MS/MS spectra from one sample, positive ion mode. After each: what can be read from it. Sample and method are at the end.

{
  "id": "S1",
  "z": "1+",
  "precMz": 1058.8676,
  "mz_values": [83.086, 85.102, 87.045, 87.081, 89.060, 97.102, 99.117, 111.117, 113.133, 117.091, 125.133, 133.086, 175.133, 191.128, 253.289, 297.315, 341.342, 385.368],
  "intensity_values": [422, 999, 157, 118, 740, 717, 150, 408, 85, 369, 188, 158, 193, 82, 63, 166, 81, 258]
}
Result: Low-mass fragments fit 133.086 C6H13O3+, 125.133 C9H17+, 117.091 C6H13O2+, 113.133 C8H17+, 111.117 C8H15+, 99.117 C7H15+, 97.102 C7H13+, 89.060 C4H9O2+, 87.081 C5H11O+, 87.045 C4H7O2+, 85.102 C6H13+, 83.086 C6H11+. Retention time: 695 s.

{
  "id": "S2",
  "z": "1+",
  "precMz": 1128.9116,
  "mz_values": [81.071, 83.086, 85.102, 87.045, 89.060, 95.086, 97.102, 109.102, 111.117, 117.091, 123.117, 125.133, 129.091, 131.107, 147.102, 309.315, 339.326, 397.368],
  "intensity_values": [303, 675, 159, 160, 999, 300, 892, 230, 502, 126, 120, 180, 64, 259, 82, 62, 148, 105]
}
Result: Low-mass fragments fit 147.102 C7H15O3+, 131.107 C7H15O2+, 129.091 C7H13O2+, 125.133 C9H17+, 123.117 C9H15+, 117.091 C6H13O2+, 111.117 C8H15+, 109.102 C8H13+, 97.102 C7H13+, 95.086 C7H11+, 89.060 C4H9O2+, 87.045 C4H7O2+, 85.102 C6H13+, 83.086 C6H11+, 81.071 C6H9+. Retention time: 694 s.

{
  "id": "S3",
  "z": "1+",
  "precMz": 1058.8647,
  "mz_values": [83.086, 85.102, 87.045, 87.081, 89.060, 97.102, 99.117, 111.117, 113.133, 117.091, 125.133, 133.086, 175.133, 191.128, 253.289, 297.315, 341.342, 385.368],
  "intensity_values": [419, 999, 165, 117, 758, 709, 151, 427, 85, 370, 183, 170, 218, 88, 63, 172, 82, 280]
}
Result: Low-mass fragments fit 133.086 C6H13O3+, 125.133 C9H17+, 117.091 C6H13O2+, 113.133 C8H17+, 111.117 C8H15+, 99.117 C7H15+, 97.102 C7H13+, 89.060 C4H9O2+, 87.081 C5H11O+, 87.045 C4H7O2+, 85.102 C6H13+, 83.086 C6H11+. Retention time: 697 s.

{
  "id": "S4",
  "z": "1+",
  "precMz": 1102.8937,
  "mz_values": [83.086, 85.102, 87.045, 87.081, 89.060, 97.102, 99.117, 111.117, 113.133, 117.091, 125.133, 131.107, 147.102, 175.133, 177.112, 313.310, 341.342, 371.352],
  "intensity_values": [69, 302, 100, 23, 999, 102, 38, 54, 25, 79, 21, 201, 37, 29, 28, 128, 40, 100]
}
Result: Low-mass fragments fit 131.107 C7H15O2+, 117.091 C6H13O2+, 111.117 C8H15+, 97.102 C7H13+, 89.060 C4H9O2+, 87.045 C4H7O2+, 85.102 C6H13+, 83.086 C6H11+. Retention time: 694 s.

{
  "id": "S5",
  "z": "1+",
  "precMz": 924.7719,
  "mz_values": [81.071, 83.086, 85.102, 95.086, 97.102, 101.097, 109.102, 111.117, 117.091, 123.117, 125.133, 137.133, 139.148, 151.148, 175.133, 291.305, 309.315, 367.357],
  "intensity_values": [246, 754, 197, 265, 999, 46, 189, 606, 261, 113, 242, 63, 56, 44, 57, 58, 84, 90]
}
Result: Low-mass fragments fit 139.148 C10H19+, 137.133 C10H17+, 125.133 C9H17+, 123.117 C9H15+, 117.091 C6H13O2+, 111.117 C8H15+, 109.102 C8H13+, 97.102 C7H13+, 95.086 C7H11+, 85.102 C6H13+, 83.086 C6H11+, 81.071 C6H9+. Retention time: 687 s.

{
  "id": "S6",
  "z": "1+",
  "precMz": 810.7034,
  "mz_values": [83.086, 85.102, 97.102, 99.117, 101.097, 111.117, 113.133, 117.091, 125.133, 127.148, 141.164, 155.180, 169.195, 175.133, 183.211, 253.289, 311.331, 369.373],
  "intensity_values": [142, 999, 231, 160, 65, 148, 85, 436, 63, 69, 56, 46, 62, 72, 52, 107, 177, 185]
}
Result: Ion C45H96NO10+, likely [M+NH4]+ of C45H92O10; structure open. Confidence 0.87. Retention time: 693 s.
Ranked candidates for C45H92O10 [M+NH4]+: CCCCCCCCCCCCCCCCCCOCC(C)OCC(C)OCC(C)OCC(C)OCC(C)OCC(C)OCC(C)OCC(C)OCC(C)O (in silico): 0.15; CCCCCCCCCCCCCCCCCCOC(C)COC(C)COC(C)COC(C)COC(C)COC(C)COC(C)COC(C)COC(C)CO: 0.08; other: 0.77
Assigned peaks: 83.086 C6H11+; 85.102 C6H13+; 97.102 C7H13+; 99.117 C7H15+; 101.097 C6H13O+; 111.117 C8H15+; 113.133 C8H17+; 117.091 C6H13O2+; 125.133 C9H17+; 127.148 C9H19+; 141.164 C10H21+; 155.180 C11H23+; 169.195 C12H25+; 175.133 C9H19O3+; 183.211 C13H27+; 253.289 C18H37+; 311.331 C21H43O+; 369.373 C24H49O2+

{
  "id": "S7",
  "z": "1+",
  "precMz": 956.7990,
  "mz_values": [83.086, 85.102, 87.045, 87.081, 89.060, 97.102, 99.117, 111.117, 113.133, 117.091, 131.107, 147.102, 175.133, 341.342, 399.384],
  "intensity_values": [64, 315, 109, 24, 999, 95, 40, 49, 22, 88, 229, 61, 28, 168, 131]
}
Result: Tentative composition C52H110NO13+. Confidence 0.53. Retention time: 692 s.
Assigned peaks: 83.086 C6H11+; 85.102 C6H13+; 87.045 C4H7O2+; 97.102 C7H13+; 111.117 C8H15+; 117.091 C6H13O2+; 131.107 C7H15O2+; 147.102 C7H15O3+; 341.342 C22H45O2+; 399.384 C25H51O3+

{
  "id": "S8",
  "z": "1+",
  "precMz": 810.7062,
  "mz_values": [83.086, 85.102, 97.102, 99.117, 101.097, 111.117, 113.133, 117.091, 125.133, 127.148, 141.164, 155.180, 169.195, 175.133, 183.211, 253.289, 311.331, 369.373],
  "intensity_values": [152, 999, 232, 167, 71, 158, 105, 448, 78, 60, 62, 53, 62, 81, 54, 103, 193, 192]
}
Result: Ion C45H96NO10+, likely [M+NH4]+ of C45H92O10; structure open. A better scan would help confirm this. Confidence 0.79. Retention time: 691 s.
Ranked candidates for C45H92O10 [M+NH4]+: CCCCCCCCCCCCCCCCCCOCC(C)OCC(C)OCC(C)OCC(C)OCC(C)OCC(C)OCC(C)OCC(C)OCC(C)O (in silico): 0.11; CCCCCCCCCCCCCCCCCCOC(C)COC(C)COC(C)COC(C)COC(C)COC(C)COC(C)COC(C)COC(C)CO: 0.06; other: 0.83
Assigned peaks: 83.086 C6H11+; 85.102 C6H13+; 97.102 C7H13+; 99.117 C7H15+; 101.097 C6H13O+; 111.117 C8H15+; 113.133 C8H17+; 117.091 C6H13O2+; 125.133 C9H17+; 127.148 C9H19+; 141.164 C10H21+; 155.180 C11H23+; 169.195 C12H25+; 175.133 C9H19O3+; 183.211 C13H27+; 253.289 C18H37+; 311.331 C21H43O+; 369.373 C24H49O2+

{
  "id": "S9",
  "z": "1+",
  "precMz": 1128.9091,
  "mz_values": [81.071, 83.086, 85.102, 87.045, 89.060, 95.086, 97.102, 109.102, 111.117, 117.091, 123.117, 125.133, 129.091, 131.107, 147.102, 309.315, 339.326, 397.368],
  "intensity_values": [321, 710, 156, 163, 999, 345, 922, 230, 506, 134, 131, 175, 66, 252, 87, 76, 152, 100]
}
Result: Low-mass fragments fit 147.102 C7H15O3+, 131.107 C7H15O2+, 129.091 C7H13O2+, 125.133 C9H17+, 123.117 C9H15+, 117.091 C6H13O2+, 111.117 C8H15+, 109.102 C8H13+, 97.102 C7H13+, 95.086 C7H11+, 89.060 C4H9O2+, 87.045 C4H7O2+, 85.102 C6H13+, 83.086 C6H11+, 81.071 C6H9+. Retention time: 695 s.

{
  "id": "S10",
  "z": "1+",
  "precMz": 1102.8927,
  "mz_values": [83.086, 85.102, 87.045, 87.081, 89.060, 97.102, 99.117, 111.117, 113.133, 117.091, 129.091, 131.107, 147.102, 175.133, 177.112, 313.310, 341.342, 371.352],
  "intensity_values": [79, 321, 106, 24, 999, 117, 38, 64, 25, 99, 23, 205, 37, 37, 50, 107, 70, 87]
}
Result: Low-mass fragments fit 131.107 C7H15O2+, 117.091 C6H13O2+, 111.117 C8H15+, 97.102 C7H13+, 89.060 C4H9O2+, 87.045 C4H7O2+, 85.102 C6H13+, 83.086 C6H11+. Retention time: 688 s.

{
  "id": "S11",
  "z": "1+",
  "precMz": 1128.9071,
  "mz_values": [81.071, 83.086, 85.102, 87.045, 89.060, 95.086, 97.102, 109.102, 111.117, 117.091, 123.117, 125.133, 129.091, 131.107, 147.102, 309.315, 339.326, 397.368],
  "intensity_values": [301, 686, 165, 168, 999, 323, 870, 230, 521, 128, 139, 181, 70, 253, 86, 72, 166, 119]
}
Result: Low-mass fragments fit 147.102 C7H15O3+, 131.107 C7H15O2+, 129.091 C7H13O2+, 125.133 C9H17+, 123.117 C9H15+, 117.091 C6H13O2+, 111.117 C8H15+, 109.102 C8H13+, 97.102 C7H13+, 95.086 C7H11+, 89.060 C4H9O2+, 87.045 C4H7O2+, 85.102 C6H13+, 83.086 C6H11+, 81.071 C6H9+. Retention time: 692 s.

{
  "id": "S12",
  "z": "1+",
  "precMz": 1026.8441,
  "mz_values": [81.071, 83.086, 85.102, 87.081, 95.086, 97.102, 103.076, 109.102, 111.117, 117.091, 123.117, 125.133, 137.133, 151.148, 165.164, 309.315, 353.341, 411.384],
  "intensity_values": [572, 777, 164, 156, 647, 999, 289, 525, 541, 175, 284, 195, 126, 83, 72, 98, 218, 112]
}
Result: Low-mass fragments fit 165.164 C12H21+, 151.148 C11H19+, 137.133 C10H17+, 125.133 C9H17+, 123.117 C9H15+, 117.091 C6H13O2+, 111.117 C8H15+, 109.102 C8H13+, 103.076 C5H11O2+, 97.102 C7H13+, 95.086 C7H11+, 87.081 C5H11O+, 85.102 C6H13+, 83.086 C6H11+, 81.071 C6H9+. Retention time: 694 s.

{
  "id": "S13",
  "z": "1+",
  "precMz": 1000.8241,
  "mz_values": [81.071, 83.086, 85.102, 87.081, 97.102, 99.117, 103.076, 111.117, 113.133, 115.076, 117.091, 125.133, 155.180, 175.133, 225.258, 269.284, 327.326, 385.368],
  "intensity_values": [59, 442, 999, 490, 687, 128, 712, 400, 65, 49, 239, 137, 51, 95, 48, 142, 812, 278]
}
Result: Low-mass fragments fit 155.180 C11H23+, 125.133 C9H17+, 117.091 C6H13O2+, 113.133 C8H17+, 111.117 C8H15+, 103.076 C5H11O2+, 99.117 C7H15+, 97.102 C7H13+, 87.081 C5H11O+, 85.102 C6H13+, 83.086 C6H11+, 81.071 C6H9+. Retention time: 690 s.

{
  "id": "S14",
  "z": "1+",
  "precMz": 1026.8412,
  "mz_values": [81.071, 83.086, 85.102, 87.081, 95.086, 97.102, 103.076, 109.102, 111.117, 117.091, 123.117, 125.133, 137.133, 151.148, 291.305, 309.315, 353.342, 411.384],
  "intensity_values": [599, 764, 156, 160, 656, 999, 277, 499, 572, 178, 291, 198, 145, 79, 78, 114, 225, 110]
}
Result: Low-mass fragments fit 151.148 C11H19+, 137.133 C10H17+, 125.133 C9H17+, 123.117 C9H15+, 117.091 C6H13O2+, 111.117 C8H15+, 109.102 C8H13+, 103.076 C5H11O2+, 97.102 C7H13+, 95.086 C7H11+, 87.081 C5H11O+, 85.102 C6H13+, 83.086 C6H11+, 81.071 C6H9+. Retention time: 688 s.

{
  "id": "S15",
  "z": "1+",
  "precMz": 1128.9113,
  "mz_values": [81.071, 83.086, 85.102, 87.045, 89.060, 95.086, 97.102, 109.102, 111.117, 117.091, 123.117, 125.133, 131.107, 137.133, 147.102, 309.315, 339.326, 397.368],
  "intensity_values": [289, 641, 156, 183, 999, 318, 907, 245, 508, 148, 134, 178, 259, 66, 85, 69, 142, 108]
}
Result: Low-mass fragments fit 147.102 C7H15O3+, 137.133 C10H17+, 131.107 C7H15O2+, 125.133 C9H17+, 123.117 C9H15+, 117.091 C6H13O2+, 111.117 C8H15+, 109.102 C8H13+, 97.102 C7H13+, 95.086 C7H11+, 89.060 C4H9O2+, 87.045 C4H7O2+, 85.102 C6H13+, 83.086 C6H11+, 81.071 C6H9+. Retention time: 689 s.

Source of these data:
Species: Mus musculus
Instrument: Q Exactive
Study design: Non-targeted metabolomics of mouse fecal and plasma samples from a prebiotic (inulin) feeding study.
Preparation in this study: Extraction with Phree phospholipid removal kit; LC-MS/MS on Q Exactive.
Treatment: inulin prebiotic
Extract: Phree phospholipid removal kit
Material: plasma
Title: Plasma and Fecal Samples
